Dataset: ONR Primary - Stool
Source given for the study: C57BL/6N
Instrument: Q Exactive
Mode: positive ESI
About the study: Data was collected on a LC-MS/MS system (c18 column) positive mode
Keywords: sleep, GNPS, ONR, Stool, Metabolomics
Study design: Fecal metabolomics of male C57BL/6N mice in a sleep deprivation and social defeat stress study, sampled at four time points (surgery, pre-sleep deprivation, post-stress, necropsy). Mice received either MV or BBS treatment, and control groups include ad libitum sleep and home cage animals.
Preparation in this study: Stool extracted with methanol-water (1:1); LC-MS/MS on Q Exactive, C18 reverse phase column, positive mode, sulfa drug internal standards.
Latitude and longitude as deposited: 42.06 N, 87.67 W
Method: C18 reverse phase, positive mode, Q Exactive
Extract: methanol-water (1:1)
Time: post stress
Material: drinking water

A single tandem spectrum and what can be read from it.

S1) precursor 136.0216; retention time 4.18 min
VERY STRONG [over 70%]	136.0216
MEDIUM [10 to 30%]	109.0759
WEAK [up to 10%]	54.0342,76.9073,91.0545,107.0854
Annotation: Best ion formula, uncertain: C7H6NS+.
